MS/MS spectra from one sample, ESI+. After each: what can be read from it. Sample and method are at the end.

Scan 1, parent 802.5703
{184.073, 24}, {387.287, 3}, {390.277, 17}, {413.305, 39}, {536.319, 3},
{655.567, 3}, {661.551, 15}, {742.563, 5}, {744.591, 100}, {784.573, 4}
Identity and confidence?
Composition C47H81NO7P+; not identified further. RT = 7.1 min

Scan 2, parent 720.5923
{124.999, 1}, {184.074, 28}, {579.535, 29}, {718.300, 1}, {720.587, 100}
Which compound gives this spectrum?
Probably PC O-32:0, C40H82NO7P, as [M+H]+. RT = 7.2 min.
Peak assignments: 184.074 C5H15NO4P+; 579.535 C37H71O4+; 720.587 C40H83NO7P+ precursor

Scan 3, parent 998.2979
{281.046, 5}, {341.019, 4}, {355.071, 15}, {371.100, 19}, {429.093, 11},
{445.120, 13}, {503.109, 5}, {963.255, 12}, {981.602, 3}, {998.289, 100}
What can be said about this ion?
Reads as siloxane background ion. RT = 7.2 min

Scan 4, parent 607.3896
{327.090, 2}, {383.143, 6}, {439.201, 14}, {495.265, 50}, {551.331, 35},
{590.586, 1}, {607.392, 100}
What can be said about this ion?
Ion C38H56O4P+, likely [M+H]+ of C38H55O4P; structure open. Likely class: Organic phosphoric acids and derivatives. RT = 7.6 min.
Possible structures for C38H55O4P [M+H]+ (probability): CC(C)(C)c1ccc(OP(=O)(Oc2ccc(C(C)(C)C)cc2C(C)(C)C)Oc2ccc(C(C)(C)C)cc2C(C)(C)C)cc1 (in silico) (16%); (2-tert-butylphenyl) bis(2,4-ditert-butylphenyl) phosphate, CC(C)(C)c1ccc(OP(=O)(Oc2ccccc2C(C)(C)C)Oc2ccc(C(C)(C)C)cc2C(C)(C)C)c(C(C)(C)C)c1 (4%); something else (80%)
Peak assignments: 439.201 C26H32O4P+; 495.265 C30H40O4P+; 551.331 C34H48O4P+; 607.392 C38H56O4P+ precursor

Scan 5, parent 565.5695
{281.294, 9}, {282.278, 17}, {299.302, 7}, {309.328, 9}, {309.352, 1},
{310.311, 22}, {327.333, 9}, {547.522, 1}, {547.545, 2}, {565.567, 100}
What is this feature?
[M+H]+ of C36H72N2O2; probably N-[2-(hexadecanoylamino)ethyl]octadecanamide, CCCCCCCCCCCCCCCCCC(=O)NCCNC(=O)CCCCCCCCCCCCCCC or a near isomer. Likely class: Fatty Acyls. RT = 7.7 min.
Possible structures for C36H72N2O2 [M+H]+ (probability): N-[2-(hexadecanoylamino)ethyl]octadecanamide, CCCCCCCCCCCCCCCCCC(=O)NCCNC(=O)CCCCCCCCCCCCCCC (73%); something else (27%)
Peak assignments: 281.294 C18H37N2+; 282.278 C18H36NO+; 309.328 C20H41N2+; 310.311 C20H40NO+; 565.567 C36H73N2O2+ precursor

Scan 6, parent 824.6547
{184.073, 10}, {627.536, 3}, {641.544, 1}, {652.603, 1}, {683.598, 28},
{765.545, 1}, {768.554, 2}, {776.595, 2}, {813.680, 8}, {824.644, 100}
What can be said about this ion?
Ion C48H91NO7P+, likely [M+H]+ of C48H90NO7P; structure open. RT = 7.8 min.
Peak assignments: 184.073 C5H15NO4P+; 627.536 C41H71O4+; 683.598 C45H79O4+; 776.595 C46H83NO6P+; 824.644 C48H91NO7P+ precursor

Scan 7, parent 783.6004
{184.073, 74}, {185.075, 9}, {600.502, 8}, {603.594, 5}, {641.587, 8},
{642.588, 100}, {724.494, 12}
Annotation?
Best ion formula, uncertain: C44H84N2O7P+. RT = 7.8 min

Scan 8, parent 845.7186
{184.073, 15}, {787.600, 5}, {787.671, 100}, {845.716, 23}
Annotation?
Composition C48H97N2O9+; not identified further. A better scan would help confirm this. RT = 7.8 min

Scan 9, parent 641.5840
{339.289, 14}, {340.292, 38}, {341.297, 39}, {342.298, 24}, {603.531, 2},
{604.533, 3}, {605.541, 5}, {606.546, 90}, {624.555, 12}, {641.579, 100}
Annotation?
Best ion formula, uncertain: C38H77N2O5+. Another ion of the same compound would help confirm this. RT = 8.0 min.
Peak assignments: 339.289 C21H39O3+; 341.297 C23H37N2+; 342.298 C20H40NO3+; 606.546 C38H72NO4+; 624.555 C38H74NO5+; 641.579 C38H77N2O5+ precursor

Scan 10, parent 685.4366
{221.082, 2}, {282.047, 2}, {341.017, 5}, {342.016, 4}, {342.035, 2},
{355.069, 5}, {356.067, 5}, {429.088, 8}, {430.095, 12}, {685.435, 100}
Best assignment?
Reads as siloxane background ion. RT = 8.1 min

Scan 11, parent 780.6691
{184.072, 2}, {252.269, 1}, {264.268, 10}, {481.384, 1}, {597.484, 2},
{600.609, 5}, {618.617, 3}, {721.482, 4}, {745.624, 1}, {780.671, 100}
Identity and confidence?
Ion C47H90NO7+, likely [M+H-H2O]+ of C47H91NO8; structure open. RT = 8.1 min.
Peak assignments: 184.072 C9H12O4+•; 252.269 C17H34N+; 264.268 C18H34N+; 600.609 C41H78NO+; 618.617 C41H80NO2+; 780.671 C47H90NO7+ precursor

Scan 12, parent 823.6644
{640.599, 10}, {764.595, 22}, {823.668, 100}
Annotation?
Lipid SM 41:1;O2 (C46H93N2O6P, [M+Na]+); chains and positions are not fixed. RT = 8.1 min.
Peak assignments: 764.595 C43H84NNaO6P+; 823.668 C46H93N2NaO6P+ precursor

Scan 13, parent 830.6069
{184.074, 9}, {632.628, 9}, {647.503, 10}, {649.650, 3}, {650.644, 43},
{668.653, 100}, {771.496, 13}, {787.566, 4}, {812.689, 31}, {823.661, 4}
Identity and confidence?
Best ion formula, uncertain: C49H85NO7P+. RT = 8.1 min

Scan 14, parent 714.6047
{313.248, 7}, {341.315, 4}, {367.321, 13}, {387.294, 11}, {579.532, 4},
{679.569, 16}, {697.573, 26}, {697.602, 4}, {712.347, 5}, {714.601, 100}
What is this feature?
Ion C45H80NO5+, likely [M+NH4]+ of C45H76O5; structure open. Likely class: Glycerolipids. A better scan would help confirm this. RT = 8.2 min.
Peak assignments: 367.321 C23H43O3+; 579.532 C37H71O4+; 679.569 C45H75O4+; 697.573 C45H77O5+; 697.602 C45H79NO4+•; 714.601 C45H80NO5+ precursor

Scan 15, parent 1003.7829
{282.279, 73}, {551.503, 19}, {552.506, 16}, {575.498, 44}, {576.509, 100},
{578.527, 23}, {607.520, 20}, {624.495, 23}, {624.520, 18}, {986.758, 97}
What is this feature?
Best ion formula, uncertain: C59H108N2O8P+. RT = 8.2 min.
Peak assignments: 282.279 C18H36NO+; 576.509 C33H71NO4P+; 986.758 C59H105NO8P+

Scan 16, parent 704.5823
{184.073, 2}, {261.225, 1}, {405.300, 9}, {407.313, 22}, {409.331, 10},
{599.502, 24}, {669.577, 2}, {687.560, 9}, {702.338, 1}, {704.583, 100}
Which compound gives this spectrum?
Ion C43H78NO6+, likely [M+NH4]+ of C43H74O6; structure open. Likely class: Glycerolipids. RT = 8.3 min.
Peak assignments: 405.300 C25H41O4+; 407.313 C25H43O4+; 409.331 C25H45O4+; 599.502 C39H67O4+; 704.583 C43H78NO6+ precursor

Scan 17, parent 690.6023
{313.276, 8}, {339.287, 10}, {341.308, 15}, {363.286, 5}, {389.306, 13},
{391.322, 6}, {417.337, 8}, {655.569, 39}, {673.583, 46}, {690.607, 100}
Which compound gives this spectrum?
Composition C43H80NO5+; not identified further. Likely class: Glycerolipids. RT = 8.3 min.
Peak assignments: 313.276 C22H35N+•; 341.308 C24H39N+•; 389.306 C25H41O3+; 391.322 C25H43O3+; 417.337 C27H45O3+; 655.569 C43H75O4+; 690.607 C43H80NO5+ precursor

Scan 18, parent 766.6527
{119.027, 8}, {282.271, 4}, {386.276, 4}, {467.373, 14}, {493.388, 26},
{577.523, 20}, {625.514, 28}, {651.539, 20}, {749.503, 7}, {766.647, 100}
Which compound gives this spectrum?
Not annotated. RT = 8.4 min

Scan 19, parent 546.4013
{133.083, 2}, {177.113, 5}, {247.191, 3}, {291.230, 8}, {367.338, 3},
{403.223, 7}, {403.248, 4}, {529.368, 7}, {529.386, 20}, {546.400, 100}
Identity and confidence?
Best ion formula, uncertain: C29H56NO8+. The call may need more than this one scan. RT = 8.5 min

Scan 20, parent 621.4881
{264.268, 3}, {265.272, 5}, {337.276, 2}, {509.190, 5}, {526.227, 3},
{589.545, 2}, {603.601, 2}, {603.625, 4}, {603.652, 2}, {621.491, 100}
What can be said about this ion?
Unknown. RT = 8.7 min

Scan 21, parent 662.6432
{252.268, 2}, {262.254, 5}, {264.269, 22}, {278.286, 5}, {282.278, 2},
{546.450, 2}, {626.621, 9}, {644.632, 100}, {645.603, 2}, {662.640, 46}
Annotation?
A weak lead: Cer 43:2;O2, C43H83NO3, [M+H]+. RT = 8.7 min.
Peak assignments: 262.254 C18H32N+; 264.269 C18H34N+; 626.621 C43H80NO+; 644.632 C43H82NO2+; 662.640 C43H84NO3+ precursor

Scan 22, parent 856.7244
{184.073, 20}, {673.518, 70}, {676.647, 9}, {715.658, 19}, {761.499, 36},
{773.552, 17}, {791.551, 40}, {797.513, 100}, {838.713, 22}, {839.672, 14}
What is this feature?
Composition C50H98NO9+; not identified further. A better scan would help confirm this. RT = 8.7 min

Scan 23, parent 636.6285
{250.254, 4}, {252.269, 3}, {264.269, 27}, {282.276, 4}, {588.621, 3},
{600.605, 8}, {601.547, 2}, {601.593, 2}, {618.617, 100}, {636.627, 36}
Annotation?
A weak lead: Cer 41:1;O2, C41H81NO3, [M+H]+. RT = 8.7 min.
Peak assignments: 264.269 C18H34N+; 600.605 C41H78NO+; 618.617 C41H80NO2+; 636.627 C41H82NO3+ precursor

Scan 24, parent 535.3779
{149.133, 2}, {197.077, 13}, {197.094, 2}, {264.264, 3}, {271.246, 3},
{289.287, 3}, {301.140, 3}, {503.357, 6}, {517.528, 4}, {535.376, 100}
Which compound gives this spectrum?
Low-mass fragments fit 149.133 C11H17+. RT = 8.8 min

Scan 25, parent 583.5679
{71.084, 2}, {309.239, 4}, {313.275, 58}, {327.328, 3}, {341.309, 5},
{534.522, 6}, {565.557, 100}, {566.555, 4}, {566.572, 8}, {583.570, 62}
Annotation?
Tentative formulas, best first: C37H75O4+ 0.93. The first would be C37H74O4 as [M+H]+. Assuming C37H75O4+: fragments: 565.557 C37H73O3+, 313.275 C19H37O3+. Precursor loses H2O to 565.557. RT = 8.8 min

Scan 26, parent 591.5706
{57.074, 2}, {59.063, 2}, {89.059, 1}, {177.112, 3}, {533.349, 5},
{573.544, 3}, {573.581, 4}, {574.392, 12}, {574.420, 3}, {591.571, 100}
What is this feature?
Low-mass fragments fit 89.059 C4H9O2+. RT = 8.9 min

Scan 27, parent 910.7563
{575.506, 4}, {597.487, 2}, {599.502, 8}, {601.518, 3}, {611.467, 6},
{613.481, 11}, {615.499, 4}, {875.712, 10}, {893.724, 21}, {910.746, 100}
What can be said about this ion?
Ion C57H100NO7+, likely [M+NH4]+ of C57H96O7; structure open. Likely class: Glycerolipids. RT = 9.0 min.
Peak assignments: 597.487 C39H65O4+; 599.502 C39H67O4+; 601.518 C39H69O4+; 611.467 C39H63O5+; 613.481 C39H65O5+; 615.499 C39H67O5+; 875.712 C57H95O6+; 893.724 C57H97O7+; 910.746 C57H100NO7+ precursor

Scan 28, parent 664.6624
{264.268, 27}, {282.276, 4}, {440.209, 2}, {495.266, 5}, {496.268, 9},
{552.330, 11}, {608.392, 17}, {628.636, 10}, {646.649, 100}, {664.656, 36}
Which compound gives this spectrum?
Ion C43H86NO3+, likely [M+H]+ of C43H85NO3; structure open. Likely class: Sphingolipids. A better scan would help confirm this. RT = 9.1 min.
Peak assignments: 264.268 C18H34N+; 628.636 C43H82NO+; 646.649 C43H84NO2+; 664.656 C43H86NO3+ precursor

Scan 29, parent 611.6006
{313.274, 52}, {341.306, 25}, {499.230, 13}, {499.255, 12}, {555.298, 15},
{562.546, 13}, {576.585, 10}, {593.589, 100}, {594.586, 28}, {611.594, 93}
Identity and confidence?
Tentative formulas, best first: C39H79O4+ 0.79. The first would be C39H78O4 as [M+H]+. Assuming C39H79O4+: assigned ions: 593.589 C39H77O3+, 341.306 C21H41O3+, 313.274 C19H37O3+. Precursor loses H2O to 593.589. RT = 9.2 min

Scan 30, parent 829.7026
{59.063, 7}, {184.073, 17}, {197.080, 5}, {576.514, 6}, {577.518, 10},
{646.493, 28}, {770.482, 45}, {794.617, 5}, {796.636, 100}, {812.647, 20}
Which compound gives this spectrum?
Composition C51H93N2O6+; not identified further. Another ion of the same compound would help confirm this. RT = 9.4 min

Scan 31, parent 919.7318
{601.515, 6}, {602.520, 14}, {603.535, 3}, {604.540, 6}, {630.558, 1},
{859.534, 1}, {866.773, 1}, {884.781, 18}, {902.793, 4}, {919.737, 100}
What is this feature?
Best ion formula, uncertain: C57H100NaO7+. Another ion of the same compound would help confirm this. RT = 9.4 min

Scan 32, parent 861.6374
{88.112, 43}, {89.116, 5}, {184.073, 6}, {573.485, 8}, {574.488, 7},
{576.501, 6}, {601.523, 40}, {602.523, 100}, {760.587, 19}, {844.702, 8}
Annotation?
Best ion formula, uncertain: C53H90KO6+. RT = 9.6 min.
Peak assignments: 573.485 C37H65O4+; 602.523 C39H70O4+•; 760.587 C52H81KO+•

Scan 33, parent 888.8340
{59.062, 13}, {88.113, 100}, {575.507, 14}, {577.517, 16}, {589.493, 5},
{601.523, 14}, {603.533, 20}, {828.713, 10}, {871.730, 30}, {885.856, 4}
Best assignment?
Best ion formula, uncertain: C57H110NO5+. The call may need more than this one scan. RT = 9.9 min.
Peak assignments: 577.517 C37H69O4+; 603.533 C39H71O4+

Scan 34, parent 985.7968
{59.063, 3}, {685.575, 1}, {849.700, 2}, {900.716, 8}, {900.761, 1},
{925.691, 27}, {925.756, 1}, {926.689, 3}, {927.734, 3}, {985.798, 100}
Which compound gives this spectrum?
Composition C63H105N2O6+; not identified further. Another ion of the same compound would help confirm this. RT = 9.9 min

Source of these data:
Source: Mus musculus
Sample: genotype: mdx/mTR mutant; material: tibialis anterior skeletal muscle; method: positive mode; health: muscular dystrophy model
Title: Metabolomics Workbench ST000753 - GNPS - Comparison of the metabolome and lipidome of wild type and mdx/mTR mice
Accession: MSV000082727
